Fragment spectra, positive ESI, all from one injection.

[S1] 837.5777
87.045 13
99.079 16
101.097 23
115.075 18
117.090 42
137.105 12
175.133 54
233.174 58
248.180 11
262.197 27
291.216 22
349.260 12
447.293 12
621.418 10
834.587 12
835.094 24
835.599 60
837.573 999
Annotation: Fragments with one fitting formula: 115.075 C6H11O2+. It comes off at 8.4 min.

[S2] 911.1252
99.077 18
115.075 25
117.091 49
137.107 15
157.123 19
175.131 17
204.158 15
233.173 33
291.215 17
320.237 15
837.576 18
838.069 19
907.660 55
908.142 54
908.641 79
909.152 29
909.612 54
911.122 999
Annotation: Fragments with one fitting formula: 137.107 C8H13N2+, 117.091 C6H13O2+, 115.075 C6H11O2+. It comes off at 8.4 min.

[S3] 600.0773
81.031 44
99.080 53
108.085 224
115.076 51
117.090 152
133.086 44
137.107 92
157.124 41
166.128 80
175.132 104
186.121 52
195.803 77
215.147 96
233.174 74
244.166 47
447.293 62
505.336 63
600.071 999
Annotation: Fragments with one fitting formula: 133.086 C6H13O3+, 99.080 C6H11O+. Often a marker: 133.086 (polyethylene glycol unit); isomers are possible. It comes off at 8.5 min.

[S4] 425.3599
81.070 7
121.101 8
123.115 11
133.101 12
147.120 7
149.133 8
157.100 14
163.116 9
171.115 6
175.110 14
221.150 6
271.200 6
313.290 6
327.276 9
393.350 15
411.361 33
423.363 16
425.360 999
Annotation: The ion is C24H50NaO4+. This ion alone may not settle the call. It comes off at 8.4 min.

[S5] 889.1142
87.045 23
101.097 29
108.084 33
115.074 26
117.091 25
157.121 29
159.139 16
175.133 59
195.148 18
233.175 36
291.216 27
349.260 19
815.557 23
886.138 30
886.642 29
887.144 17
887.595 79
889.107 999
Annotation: Fragments with one fitting formula: 157.121 C9H17O2+, 117.091 C6H13O2+. It comes off at 8.5 min.

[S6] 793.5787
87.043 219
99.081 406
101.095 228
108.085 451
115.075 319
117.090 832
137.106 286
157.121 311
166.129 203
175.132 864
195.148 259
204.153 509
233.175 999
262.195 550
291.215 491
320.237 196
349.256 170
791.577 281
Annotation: Fragments with one fitting formula: 157.121 C9H17O2+, 137.106 C8H13N2+, 115.075 C6H11O2+, 99.081 C6H11O+. It comes off at 8.4 min.

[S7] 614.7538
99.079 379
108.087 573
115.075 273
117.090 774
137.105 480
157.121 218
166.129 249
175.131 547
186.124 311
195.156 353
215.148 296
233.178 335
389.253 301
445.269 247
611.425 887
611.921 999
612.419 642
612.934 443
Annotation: Fragments with one fitting formula: 117.090 C6H13O2+, 115.075 C6H11O2+. It comes off at 8.4 min.

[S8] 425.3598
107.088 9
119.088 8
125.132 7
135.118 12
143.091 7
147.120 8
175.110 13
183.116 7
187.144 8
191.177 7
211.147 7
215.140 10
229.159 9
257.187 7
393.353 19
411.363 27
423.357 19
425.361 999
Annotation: Fragments with one fitting formula: 125.132 C9H17+. It comes off at 8.4 min.

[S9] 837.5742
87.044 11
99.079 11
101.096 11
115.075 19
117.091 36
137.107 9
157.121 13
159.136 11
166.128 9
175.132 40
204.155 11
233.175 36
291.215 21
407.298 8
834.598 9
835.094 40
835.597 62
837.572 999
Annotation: Fragments with one fitting formula: 137.107 C8H13N2+, 115.075 C6H11O2+, 101.096 C6H13O+, 87.044 C4H7O2+. It comes off at 8.4 min.

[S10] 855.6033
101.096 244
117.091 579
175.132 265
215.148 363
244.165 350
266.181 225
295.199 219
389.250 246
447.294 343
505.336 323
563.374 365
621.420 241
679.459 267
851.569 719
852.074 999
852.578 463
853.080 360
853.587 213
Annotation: Fragments with one fitting formula: 117.091 C6H13O2+, 101.096 C6H13O+. It comes off at 8.5 min.

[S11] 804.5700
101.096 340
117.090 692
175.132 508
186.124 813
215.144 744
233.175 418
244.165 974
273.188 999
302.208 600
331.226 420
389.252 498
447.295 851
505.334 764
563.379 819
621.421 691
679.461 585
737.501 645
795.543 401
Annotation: No confident match or formula. It comes off at 8.4 min.

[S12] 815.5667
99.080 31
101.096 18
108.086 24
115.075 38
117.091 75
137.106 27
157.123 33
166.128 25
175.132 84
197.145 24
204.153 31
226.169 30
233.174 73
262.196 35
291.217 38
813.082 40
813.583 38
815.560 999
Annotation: Fragments with one fitting formula: 137.106 C8H13N2+, 117.091 C6H13O2+, 115.075 C6H11O2+, 101.096 C6H13O+. It comes off at 8.4 min.

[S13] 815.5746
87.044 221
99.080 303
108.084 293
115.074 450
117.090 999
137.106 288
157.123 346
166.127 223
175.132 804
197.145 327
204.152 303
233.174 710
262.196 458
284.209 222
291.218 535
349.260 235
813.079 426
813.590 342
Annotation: Fragments with one fitting formula: 137.106 C8H13N2+, 117.090 C6H13O2+, 99.080 C6H11O+, 87.044 C4H7O2+. It comes off at 8.4 min.

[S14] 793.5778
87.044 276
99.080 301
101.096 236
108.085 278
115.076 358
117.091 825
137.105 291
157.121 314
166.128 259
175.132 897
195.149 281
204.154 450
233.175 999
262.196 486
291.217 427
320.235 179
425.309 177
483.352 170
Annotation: Fragments with one fitting formula: 117.091 C6H13O2+, 101.096 C6H13O+, 87.044 C4H7O2+. It comes off at 8.5 min.

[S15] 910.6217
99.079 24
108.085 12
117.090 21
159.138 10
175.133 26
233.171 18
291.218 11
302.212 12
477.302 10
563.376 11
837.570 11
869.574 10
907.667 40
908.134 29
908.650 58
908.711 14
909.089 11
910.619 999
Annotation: Fragments with one fitting formula: 159.138 C9H19O2+, 117.090 C6H13O2+. It comes off at 8.5 min.

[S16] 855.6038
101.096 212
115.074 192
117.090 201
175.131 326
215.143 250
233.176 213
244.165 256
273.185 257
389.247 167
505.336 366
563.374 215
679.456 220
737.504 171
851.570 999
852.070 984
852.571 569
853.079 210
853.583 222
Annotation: Fragments with one fitting formula: 101.096 C6H13O+. It comes off at 8.5 min.

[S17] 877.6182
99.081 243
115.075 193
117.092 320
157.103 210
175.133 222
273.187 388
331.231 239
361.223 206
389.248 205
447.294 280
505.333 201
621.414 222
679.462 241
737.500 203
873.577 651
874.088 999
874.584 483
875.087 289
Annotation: Fragments with one fitting formula: 115.075 C6H11O2+. It comes off at 8.5 min.

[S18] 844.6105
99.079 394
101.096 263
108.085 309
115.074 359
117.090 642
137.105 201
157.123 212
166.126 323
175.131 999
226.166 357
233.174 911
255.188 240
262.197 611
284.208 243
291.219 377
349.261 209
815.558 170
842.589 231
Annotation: Fragments with one fitting formula: 101.096 C6H13O+. It comes off at 8.5 min.

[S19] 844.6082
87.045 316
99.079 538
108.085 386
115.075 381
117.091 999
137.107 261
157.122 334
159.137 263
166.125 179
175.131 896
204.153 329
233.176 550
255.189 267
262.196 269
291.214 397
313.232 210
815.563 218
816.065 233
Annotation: Fragments with one fitting formula: 157.122 C9H17O2+, 137.107 C8H13N2+, 117.091 C6H13O2+, 115.075 C6H11O2+. It comes off at 8.5 min.

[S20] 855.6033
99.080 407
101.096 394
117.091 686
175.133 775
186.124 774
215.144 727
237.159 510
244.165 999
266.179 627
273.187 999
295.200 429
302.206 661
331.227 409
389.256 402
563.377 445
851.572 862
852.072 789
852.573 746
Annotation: Fragments with one fitting formula: 117.091 C6H13O2+, 101.096 C6H13O+, 99.080 C6H11O+. It comes off at 8.5 min.

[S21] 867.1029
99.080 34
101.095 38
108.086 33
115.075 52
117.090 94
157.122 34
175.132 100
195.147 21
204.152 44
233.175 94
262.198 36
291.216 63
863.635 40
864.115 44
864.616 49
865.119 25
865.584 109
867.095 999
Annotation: Fragments with one fitting formula: 157.122 C9H17O2+, 115.075 C6H11O2+, 99.080 C6H11O+. It comes off at 8.5 min.

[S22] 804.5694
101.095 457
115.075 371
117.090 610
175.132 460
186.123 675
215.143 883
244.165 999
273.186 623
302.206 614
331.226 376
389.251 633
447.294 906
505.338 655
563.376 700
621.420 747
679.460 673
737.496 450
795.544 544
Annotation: Fragments with one fitting formula: 117.090 C6H13O2+, 115.075 C6H11O2+. It comes off at 8.4 min.

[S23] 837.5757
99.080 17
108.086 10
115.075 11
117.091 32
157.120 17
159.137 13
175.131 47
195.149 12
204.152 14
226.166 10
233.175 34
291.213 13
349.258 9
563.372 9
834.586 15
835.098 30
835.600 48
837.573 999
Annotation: Fragments with one fitting formula: 117.091 C6H13O2+, 115.075 C6H11O2+, 99.080 C6H11O+. It comes off at 8.4 min.

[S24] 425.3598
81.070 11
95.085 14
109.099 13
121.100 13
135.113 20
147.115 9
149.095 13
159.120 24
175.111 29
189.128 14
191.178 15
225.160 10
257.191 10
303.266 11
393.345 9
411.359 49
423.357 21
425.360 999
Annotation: The ion is C24H50NaO4+. This ion alone may not settle the call. It comes off at 8.4 min.

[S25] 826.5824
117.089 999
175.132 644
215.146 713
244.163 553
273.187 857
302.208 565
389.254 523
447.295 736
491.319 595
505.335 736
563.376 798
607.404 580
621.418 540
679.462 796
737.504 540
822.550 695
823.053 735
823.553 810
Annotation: No confident match or formula. It comes off at 8.4 min.
